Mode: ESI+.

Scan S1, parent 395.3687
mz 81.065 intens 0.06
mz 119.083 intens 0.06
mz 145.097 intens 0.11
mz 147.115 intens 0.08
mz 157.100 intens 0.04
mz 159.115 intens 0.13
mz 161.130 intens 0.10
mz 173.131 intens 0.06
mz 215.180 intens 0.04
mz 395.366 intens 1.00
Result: The ion is C29H47+. A better scan would help confirm this. Retention 6.0 min.

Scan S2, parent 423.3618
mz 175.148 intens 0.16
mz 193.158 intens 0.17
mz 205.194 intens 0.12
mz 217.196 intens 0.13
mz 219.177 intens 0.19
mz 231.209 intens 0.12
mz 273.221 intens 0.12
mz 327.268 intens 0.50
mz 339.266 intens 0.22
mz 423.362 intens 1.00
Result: Ion C30H47O+, likely [M+H]+ of C30H46O; structure open. Retention 6.0 min.
Fragment ions: 175.148 C13H19+; 193.158 C13H21O+; 205.194 C15H25+; 217.196 C16H25+; 231.209 C17H27+; 273.221 C19H29O+; 327.268 C23H35O+ (C7H12 lost); 339.266 C24H35O+ (C6H12 lost); 423.362 C30H47O+ (precursor)

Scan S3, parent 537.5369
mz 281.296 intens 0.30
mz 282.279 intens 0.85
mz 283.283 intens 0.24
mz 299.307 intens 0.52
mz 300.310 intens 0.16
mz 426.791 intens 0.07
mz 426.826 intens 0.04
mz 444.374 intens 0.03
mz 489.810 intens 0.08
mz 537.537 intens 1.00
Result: [M+H]+ of C34H68N2O2; a weak lead is N-[2-(hexadecanoylamino)ethyl]hexadecanamide, CCCCCCCCCCCCCCCC(=O)NCCNC(=O)CCCCCCCCCCCCCCC or something close to it. Retention 6.0 min.
Fragment ions: 281.296 C18H37N2+; 282.279 C18H36NO+; 299.307 C18H39N2O+; 537.537 C34H69N2O2+ (precursor)
Possible structures for C34H68N2O2 [M+H]+ (probability): N-[2-(hexadecanoylamino)ethyl]hexadecanamide, CCCCCCCCCCCCCCCC(=O)NCCNC(=O)CCCCCCCCCCCCCCC: 0.65; other: 0.35

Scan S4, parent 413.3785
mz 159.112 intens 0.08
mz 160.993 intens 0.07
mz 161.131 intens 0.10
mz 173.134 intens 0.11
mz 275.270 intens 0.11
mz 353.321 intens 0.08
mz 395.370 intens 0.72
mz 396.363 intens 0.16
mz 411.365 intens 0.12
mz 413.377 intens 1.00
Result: Best ion formula, uncertain: C29H49O+. Retention 6.0 min.
Fragment ions: 161.131 C12H17+; 173.134 C13H17+; 275.270 C20H35+; 353.321 C26H41+ (C3H8O lost); 395.370 C29H47+ (H2O lost); 413.377 C29H49O+ (precursor)

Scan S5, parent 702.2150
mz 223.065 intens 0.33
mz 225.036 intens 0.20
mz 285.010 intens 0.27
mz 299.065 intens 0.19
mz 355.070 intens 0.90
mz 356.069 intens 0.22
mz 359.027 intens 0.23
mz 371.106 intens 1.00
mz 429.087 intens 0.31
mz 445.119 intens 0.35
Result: Reads as siloxane background ion. Retention 6.1 min.

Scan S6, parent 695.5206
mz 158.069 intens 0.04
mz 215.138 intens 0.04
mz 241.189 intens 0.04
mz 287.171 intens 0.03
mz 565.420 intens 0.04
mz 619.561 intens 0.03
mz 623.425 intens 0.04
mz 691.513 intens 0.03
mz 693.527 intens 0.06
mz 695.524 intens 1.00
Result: Best ion formula, uncertain: C42H72NaO6+. Another ion of the same compound would help confirm this. Retention 6.1 min.

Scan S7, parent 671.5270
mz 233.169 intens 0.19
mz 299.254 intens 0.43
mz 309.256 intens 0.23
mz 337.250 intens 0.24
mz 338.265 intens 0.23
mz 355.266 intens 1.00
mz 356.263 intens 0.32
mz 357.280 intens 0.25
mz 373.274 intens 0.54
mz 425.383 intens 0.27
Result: The ion is C42H71O6+. A better scan would help confirm this. Retention 6.2 min.

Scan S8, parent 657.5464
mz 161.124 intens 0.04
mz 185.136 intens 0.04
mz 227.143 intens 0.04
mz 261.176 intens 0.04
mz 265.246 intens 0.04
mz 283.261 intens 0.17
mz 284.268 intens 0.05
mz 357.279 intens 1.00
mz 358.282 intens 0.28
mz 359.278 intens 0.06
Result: [M+H]+ of C42H72O5; a weak lead is CCCCCCCCC=CCCCCCCCC(=O)OC1CCC2(C)C(CCC3C2CC(O)C2(C)C(C(C)CCC(=O)O)CCC32)C1 or something close to it. Retention 6.2 min.
Fragment ions: 283.261 C18H35O2+; 357.279 C24H37O2+; 359.278 C20H39O5+
Possible structures for C42H72O5 [M+H]+ (probability): CCCCCCCCC=CCCCCCCCC(=O)OC1CCC2(C)C(CCC3C2CC(O)C2(C)C(C(C)CCC(=O)O)CCC32)C1: 0.13; CCCCCCCCC=CCCCCCCCC(=O)OC1CCC2(C)C(C1)CC(O)C1C2CCC2(C)C(C(C)CCC(=O)O)CCC12 (in silico): 0.06; CCCCCCCCC=CCCCCCCCC(=O)OC1CC2CC(O)CCC2(C)C2CCC3(C)C(C(C)CCC(=O)O)CCC3C12: 0.04; other: 0.77

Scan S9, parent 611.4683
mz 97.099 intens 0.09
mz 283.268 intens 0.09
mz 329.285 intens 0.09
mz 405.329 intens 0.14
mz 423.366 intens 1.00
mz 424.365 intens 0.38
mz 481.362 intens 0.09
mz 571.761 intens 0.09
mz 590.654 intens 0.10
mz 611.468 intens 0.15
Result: Best ion formula, uncertain: C39H63O5+. A better scan would help confirm this. Retention 6.2 min.

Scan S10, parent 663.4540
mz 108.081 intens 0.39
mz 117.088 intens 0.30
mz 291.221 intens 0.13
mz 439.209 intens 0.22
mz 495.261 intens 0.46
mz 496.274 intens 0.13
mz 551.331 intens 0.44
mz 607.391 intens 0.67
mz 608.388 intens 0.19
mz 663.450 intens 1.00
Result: [M+H]+ of C42H63O4P; a weak lead is Tris(2,4-di-tert-butylphenyl)phosphate, CC(C)(C)c1ccc(OP(=O)(Oc2ccc(C(C)(C)C)cc2C(C)(C)C)Oc2ccc(C(C)(C)C)cc2C(C)(C)C)c(C(C)(C)C)c1 or something close to it. Retention 6.3 min.

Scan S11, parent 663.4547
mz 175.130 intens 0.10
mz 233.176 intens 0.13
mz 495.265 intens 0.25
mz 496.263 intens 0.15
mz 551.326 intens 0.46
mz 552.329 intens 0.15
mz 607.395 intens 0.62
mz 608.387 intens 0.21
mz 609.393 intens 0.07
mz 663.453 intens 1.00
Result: The ion is C42H64O4P+. A better scan would help confirm this. Retention 6.3 min.

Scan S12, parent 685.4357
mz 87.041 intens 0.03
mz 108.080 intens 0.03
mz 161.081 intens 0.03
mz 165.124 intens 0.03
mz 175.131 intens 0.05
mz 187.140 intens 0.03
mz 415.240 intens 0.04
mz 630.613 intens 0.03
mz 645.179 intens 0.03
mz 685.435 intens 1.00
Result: The ion is C42H63NaO4P+. Another ion of the same compound would help confirm this. Retention 6.3 min.

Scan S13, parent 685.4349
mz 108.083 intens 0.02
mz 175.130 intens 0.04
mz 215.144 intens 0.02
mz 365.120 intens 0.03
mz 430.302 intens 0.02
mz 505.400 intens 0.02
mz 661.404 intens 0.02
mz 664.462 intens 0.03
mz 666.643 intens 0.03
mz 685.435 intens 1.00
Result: The ion is C42H63NaO4P+. Another ion of the same compound would help confirm this. Retention 6.3 min.

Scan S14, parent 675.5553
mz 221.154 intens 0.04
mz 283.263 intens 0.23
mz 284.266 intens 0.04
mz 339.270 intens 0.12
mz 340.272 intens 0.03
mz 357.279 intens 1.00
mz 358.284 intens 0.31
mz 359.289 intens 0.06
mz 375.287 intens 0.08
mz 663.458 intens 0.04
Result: Ion C42H75O6+, likely [M+H]+ of C42H74O6; structure open. Likely class: Steroids and steroid derivatives. Retention 6.3 min.
Fragment ions: 221.154 C14H21O2+; 283.263 C18H35O2+; 339.270 C24H35O+; 357.279 C24H37O2+; 375.287 C24H39O3+
Possible structures for C42H74O6 [M+H]+ (probability): CCCCCCC(O)CCCCCCCCCCC(=O)OC1CCC2(C)C(CCC3C2CC(O)C2(C)C(C(C)CCC(=O)O)CCC32)C1 (in silico): 0.08; CCCCCCC(O)CCCCCCCCCCC(=O)OC1CCC2(C)C(C1)CC(O)C1C2CCC2(C)C(C(C)CCC(=O)O)CCC12 (in silico): 0.06; other: 0.86

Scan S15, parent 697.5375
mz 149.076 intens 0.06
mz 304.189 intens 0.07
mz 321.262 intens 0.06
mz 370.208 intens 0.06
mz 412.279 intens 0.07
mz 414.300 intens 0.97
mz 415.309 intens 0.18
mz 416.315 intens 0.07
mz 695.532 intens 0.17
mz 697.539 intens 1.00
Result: Best ion formula, uncertain: C42H74NaO6+. Another ion of the same compound would help confirm this. Retention 6.4 min.

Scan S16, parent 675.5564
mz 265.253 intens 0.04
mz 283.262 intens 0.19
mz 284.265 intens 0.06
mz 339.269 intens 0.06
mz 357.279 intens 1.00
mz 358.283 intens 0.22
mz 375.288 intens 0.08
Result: Ion C42H75O6+, likely [M+H]+ of C42H74O6; structure open. Likely class: Steroids and steroid derivatives. Retention 6.4 min.
Fragment ions: 283.262 C18H35O2+; 339.269 C24H35O+; 357.279 C24H37O2+; 375.288 C24H39O3+
Possible structures for C42H74O6 [M+H]+ (probability): CCCCCCC(O)CCCCCCCCCCC(=O)OC1CCC2(C)C(CCC3C2CC(O)C2(C)C(C(C)CCC(=O)O)CCC32)C1 (in silico): 0.08; CCCCCCC(O)CCCCCCCCCCC(=O)OC1CCC2(C)C(C1)CC(O)C1C2CCC2(C)C(C(C)CCC(=O)O)CCC12 (in silico): 0.06; other: 0.86

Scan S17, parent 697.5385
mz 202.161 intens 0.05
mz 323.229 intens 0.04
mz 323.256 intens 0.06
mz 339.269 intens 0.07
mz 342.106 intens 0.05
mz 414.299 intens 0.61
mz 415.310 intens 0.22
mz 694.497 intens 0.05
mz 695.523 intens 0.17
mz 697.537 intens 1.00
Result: Ion C42H74NaO6+, likely [M+Na]+ of C42H74O6; structure open. Likely class: Steroids and steroid derivatives. Another ion of the same compound would help confirm this. Retention 6.4 min.
Fragment ions: 339.269 C24H35O+; 697.537 C42H74NaO6+ (precursor)

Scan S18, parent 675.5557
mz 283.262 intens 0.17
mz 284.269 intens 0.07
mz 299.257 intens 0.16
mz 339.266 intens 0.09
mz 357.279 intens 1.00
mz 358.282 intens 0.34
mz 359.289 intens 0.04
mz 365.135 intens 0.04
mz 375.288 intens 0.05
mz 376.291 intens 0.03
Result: Ion C42H75O6+, likely [M+H]+ of C42H74O6; structure open. Likely class: Steroids and steroid derivatives. Retention 6.4 min.
Fragment ions: 283.262 C18H35O2+; 299.257 C18H35O3+; 339.266 C24H35O+; 357.279 C24H37O2+; 375.288 C24H39O3+
Possible structures for C42H74O6 [M+H]+ (probability): CCCCCCC(O)CCCCCCCCCCC(=O)OC1CCC2(C)C(CCC3C2CC(O)C2(C)C(C(C)CCC(=O)O)CCC32)C1 (in silico): 0.08; CCCCCCC(O)CCCCCCCCCCC(=O)OC1CCC2(C)C(C1)CC(O)C1C2CCC2(C)C(C(C)CCC(=O)O)CCC12 (in silico): 0.06; other: 0.86

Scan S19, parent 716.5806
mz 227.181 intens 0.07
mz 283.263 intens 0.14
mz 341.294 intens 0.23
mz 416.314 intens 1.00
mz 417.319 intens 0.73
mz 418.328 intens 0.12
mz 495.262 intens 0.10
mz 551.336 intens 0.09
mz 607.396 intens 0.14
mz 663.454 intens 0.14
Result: Best ion formula, uncertain: C44H78NO6+. Retention 6.4 min.
Fragment ions: 227.181 C17H23+; 283.263 C18H35O2+; 416.314 C26H42NO3+; 417.319 C23H45O6+; 418.328 C26H44NO3+

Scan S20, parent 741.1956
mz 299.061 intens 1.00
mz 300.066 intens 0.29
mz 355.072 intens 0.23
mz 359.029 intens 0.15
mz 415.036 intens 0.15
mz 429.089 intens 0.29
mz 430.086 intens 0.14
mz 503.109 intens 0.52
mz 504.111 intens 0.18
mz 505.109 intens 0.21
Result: Reads as siloxane background ion. Retention 6.4 min.

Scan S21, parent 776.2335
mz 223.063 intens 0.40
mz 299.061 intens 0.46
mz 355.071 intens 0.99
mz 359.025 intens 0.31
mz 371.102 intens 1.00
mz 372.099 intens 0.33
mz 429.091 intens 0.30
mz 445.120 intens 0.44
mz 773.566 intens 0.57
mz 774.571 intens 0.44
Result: Reads as siloxane background ion. A better scan would help confirm this. Retention 6.4 min.

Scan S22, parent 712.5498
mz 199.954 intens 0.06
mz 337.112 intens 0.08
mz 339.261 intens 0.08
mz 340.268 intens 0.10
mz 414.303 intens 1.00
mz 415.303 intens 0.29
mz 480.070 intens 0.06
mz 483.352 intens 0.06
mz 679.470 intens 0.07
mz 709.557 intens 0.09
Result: The ion is C44H74NO6+. A better scan would help confirm this. Retention 6.5 min.

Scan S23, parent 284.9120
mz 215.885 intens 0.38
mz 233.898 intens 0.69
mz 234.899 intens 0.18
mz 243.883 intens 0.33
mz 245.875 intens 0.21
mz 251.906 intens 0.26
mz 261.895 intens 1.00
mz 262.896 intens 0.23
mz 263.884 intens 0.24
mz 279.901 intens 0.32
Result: Reads as inorganic or metal-containing ion. A better scan would help confirm this. Retention 6.6 min.

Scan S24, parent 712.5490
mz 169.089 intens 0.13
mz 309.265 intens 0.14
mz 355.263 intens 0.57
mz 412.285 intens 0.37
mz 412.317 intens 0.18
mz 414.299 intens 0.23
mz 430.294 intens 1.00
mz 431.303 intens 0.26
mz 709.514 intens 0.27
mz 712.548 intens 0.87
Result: Ion C44H74NO6+, likely [M+H]+ of C44H73NO6; structure open. A better scan would help confirm this. Retention 6.6 min.
Fragment ions: 355.263 C24H35O2+; 412.285 C26H38NO3+; 412.317 C27H42NO2+; 414.299 C26H40NO3+; 430.294 C26H40NO4+; 712.548 C44H74NO6+ (precursor)
Possible structures for C44H73NO6 [M+H]+ (probability): CCCCCC=CCC=CCCCCCCCC(=O)OC1CCC2(C)C(CCC3C2CC(O)C2(C)C(C(C)CCC(=O)NCC(=O)O)CCC32)C1: 0.39; other: 0.61

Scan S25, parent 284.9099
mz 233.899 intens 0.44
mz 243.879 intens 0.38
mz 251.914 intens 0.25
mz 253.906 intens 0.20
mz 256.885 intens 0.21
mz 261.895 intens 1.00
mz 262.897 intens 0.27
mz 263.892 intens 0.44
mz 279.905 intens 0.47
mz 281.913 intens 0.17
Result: Reads as inorganic or metal-containing ion. Retention 6.7 min.

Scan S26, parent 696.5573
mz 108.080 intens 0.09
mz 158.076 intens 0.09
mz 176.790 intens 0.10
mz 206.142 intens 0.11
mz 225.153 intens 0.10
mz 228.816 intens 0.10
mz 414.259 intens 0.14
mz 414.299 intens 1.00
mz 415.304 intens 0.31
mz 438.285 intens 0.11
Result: Best ion formula, uncertain: C44H74NO5+. Retention 6.7 min.
Fragment ions: 414.259 C25H36NO4+; 414.299 C26H40NO3+

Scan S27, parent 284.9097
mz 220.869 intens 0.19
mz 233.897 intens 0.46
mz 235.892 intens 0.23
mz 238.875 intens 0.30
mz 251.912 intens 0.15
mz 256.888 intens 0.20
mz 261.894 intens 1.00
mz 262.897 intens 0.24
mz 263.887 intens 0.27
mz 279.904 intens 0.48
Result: Reads as inorganic or metal-containing ion. A better scan would help confirm this. Retention 6.8 min.

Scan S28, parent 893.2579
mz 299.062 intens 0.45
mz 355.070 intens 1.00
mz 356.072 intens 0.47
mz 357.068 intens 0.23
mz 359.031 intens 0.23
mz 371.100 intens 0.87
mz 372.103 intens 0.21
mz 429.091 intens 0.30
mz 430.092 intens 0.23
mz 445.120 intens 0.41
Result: Reads as siloxane background ion. A better scan would help confirm this. Retention 6.8 min.

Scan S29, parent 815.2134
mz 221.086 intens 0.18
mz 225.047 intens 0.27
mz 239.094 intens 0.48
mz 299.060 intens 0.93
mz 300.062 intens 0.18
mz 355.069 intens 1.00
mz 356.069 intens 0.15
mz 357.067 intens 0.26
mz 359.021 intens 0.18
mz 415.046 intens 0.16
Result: Reads as siloxane background ion. A better scan would help confirm this. Retention 6.8 min.

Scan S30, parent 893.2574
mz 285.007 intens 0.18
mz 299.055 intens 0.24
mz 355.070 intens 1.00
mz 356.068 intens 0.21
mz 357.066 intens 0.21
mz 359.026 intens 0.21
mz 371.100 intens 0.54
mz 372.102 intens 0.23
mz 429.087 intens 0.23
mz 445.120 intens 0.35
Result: Reads as siloxane background ion. A better scan would help confirm this. Retention 6.8 min.

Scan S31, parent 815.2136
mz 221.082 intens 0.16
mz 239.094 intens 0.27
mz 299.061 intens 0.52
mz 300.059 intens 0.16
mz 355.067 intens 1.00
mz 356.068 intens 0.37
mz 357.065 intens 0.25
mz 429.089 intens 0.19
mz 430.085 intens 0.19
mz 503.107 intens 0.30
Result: Reads as siloxane background ion. Retention 6.8 min.

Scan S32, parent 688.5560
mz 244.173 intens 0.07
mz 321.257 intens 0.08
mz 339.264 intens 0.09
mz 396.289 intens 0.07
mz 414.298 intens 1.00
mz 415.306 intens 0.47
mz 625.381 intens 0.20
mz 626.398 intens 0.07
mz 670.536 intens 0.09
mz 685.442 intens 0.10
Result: Best ion formula, uncertain: C42H74NO6+. A better scan would help confirm this. Retention 6.9 min.
Fragment ions: 321.257 C24H33+; 339.264 C24H35O+; 414.298 C26H40NO3+; 415.306 C23H43O6+; 670.536 C42H72NO5+ (H2O lost)
Possible structures for C42H73NO6 [M+H]+ (probability): CCCCCCCCCCCCCCCC(=O)OC1CCC2(C)C(CCC3C2CC(O)C2(C)C(C(C)CCC(=O)NCC(=O)O)CCC32)C1: 0.10; other: 0.90

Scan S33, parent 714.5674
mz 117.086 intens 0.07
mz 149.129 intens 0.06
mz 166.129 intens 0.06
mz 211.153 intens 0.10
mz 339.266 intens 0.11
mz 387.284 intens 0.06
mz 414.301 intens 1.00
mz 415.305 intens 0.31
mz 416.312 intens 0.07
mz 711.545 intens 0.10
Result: Best ion formula, uncertain: C44H76NO6+. Retention 6.9 min.
Fragment ions: 339.266 C24H35O+; 387.284 C25H39O3+; 414.301 C26H40NO3+

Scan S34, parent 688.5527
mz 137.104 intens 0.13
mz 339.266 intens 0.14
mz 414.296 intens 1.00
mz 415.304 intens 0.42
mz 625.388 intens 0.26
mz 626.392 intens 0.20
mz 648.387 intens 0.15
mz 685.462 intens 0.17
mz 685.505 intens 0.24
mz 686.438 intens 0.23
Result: Best ion formula, uncertain: C42H74NO6+. Some main peaks are unassigned, so the spectrum may be mixed. Retention 7.0 min.

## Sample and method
Organism: Homo sapiens
Instrument: maXis
Clinical group: healthy
Material: feces
Title: DrugMetabolism
